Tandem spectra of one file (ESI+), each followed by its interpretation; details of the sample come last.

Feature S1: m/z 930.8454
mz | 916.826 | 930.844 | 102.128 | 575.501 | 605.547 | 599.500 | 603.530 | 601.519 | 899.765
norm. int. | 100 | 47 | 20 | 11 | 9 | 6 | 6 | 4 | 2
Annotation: Tentative composition C59H112NO6+. Confidence 0.75. RT = 614 s.
Fragment ions: 575.501 C37H67O4+ | 603.530 C39H71O4+ | 605.547 C39H73O4+ | 916.826 C58H110NO6+ loss of CH2 | 930.844 C59H112NO6+ precursor

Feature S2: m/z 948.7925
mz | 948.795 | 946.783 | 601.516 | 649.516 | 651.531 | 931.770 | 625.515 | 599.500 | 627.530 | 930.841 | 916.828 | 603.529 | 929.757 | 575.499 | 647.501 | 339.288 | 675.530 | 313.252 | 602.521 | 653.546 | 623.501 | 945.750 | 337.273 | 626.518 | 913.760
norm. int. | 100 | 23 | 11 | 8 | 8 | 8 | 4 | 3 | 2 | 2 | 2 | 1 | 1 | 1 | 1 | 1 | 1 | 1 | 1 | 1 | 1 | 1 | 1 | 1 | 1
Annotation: Ion formula C61H106NO6+; adduct and structure open. Class: Glycerolipids. Confidence 0.98. RT = 615 s.
Fragment ions: 313.252 C22H33O+ | 339.288 C21H39O3+ | 575.499 C37H67O4+ | 599.500 C39H67O4+ | 601.516 C39H69O4+ | 625.515 C41H69O4+ | 627.530 C41H71O4+ | 647.501 C43H67O4+ | 649.516 C43H69O4+ | 651.531 C43H71O4+ | 675.530 C45H71O4+ | 931.770 C61H103O6+ loss of NH3 | 948.795 C61H106NO6+ precursor

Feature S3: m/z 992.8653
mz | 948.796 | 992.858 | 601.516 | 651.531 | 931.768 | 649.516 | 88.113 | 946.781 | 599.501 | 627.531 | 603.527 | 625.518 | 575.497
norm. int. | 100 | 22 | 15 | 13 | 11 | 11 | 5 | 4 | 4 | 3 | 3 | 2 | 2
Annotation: Tentative composition C64H114NO6+. Confidence 0.77. RT = 615 s.
Fragment ions: 601.516 C39H69O4+ | 649.516 C43H69O4+ | 651.531 C43H71O4+ | 948.796 C61H106NO6+ loss of C3H8 | 992.858 C64H114NO6+ precursor

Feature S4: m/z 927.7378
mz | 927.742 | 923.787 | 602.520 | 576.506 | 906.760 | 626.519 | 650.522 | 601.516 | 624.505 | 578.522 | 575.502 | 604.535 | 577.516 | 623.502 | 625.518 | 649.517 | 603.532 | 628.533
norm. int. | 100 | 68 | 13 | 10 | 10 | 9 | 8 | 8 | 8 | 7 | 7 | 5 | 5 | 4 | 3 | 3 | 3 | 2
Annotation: Tentative composition C59H100NaO6+. RT = 617 s

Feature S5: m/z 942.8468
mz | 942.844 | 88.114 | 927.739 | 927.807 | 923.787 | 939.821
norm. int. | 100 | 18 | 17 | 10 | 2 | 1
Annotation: Tentative composition C60H112NO6+. RT = 617 s

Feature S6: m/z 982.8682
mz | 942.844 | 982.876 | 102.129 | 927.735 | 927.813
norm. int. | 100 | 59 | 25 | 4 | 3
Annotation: Tentative composition C63H114NO6+. What was isolated is the M+2 isotope of that ion. Confidence 0.65. RT = 618 s

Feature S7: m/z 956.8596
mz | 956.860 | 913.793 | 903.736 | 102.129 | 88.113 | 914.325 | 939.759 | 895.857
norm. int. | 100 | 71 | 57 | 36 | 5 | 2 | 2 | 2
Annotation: Tentative composition C61H114NO6+. A better scan would help confirm this. RT = 620 s

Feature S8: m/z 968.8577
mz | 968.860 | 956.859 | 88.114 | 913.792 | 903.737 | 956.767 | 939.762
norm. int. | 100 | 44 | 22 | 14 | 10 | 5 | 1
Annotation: Tentative composition C62H114NO6+. A better scan would help confirm this. RT = 620 s

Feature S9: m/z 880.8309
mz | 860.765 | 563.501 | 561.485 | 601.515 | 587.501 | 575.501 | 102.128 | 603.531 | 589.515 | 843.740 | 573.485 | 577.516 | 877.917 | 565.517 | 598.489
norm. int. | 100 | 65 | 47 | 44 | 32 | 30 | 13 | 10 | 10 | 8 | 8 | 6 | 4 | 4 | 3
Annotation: Tentative composition C55H110NO6+. RT = 622 s

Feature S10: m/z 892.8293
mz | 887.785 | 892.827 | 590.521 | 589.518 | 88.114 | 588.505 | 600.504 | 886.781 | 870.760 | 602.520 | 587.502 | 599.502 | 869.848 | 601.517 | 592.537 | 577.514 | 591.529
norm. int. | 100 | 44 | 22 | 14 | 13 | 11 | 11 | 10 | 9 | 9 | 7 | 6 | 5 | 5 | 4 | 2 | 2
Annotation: Tentative composition C56H110NO6+. A better scan would help confirm this. Much of the strong signal is not assigned to this ion. RT = 625 s

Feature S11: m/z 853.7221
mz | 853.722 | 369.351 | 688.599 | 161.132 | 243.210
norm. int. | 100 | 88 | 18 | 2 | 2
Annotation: Tentative composition C53H98NaO6+. RT = 626 s

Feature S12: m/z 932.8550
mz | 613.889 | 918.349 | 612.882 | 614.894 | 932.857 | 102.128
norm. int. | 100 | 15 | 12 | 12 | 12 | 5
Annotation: Tentative composition C59H114NO6+. A better scan would help confirm this. Much of the strong signal is not assigned to this ion. RT = 627 s

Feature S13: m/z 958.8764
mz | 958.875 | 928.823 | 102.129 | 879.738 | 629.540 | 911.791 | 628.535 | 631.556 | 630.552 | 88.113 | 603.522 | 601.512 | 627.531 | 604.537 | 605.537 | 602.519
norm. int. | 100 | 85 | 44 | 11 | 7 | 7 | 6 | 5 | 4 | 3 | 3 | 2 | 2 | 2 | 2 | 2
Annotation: Tentative composition C61H116NO6+. A better scan would help confirm this. RT = 630 s

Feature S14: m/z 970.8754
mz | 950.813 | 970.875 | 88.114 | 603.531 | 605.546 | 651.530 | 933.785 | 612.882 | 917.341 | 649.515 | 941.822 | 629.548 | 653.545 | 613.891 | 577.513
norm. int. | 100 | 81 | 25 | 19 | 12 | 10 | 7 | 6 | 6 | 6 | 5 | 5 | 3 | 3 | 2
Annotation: Tentative composition C62H116NO6+. RT = 632 s

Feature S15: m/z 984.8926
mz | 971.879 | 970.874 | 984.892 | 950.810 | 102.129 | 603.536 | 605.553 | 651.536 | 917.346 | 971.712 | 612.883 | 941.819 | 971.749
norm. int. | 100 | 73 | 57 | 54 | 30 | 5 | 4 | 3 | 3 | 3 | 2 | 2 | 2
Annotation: Tentative composition C63H118NO6+. A better scan would help confirm this. RT = 633 s

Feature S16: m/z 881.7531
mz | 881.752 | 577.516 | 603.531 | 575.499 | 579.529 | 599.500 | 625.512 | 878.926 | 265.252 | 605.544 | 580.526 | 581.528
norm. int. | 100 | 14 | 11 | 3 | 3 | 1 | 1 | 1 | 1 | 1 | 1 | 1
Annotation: Tentative composition C55H102NaO6+. RT = 639 s.
Fragment ions: 579.529 C35H72NaO4+ | 605.544 C37H74NaO4+ | 625.512 C39H70NaO4+ | 881.752 C55H102NaO6+ precursor

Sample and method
Study design: Human plasma lipidomics after dietary interventions: a saturated versus monounsaturated fat diet for 4 weeks, or overfeeding for 2 weeks. Runs are mostly individual plasma samples plus reference pooled samples.
Run type: pooled QC
Project: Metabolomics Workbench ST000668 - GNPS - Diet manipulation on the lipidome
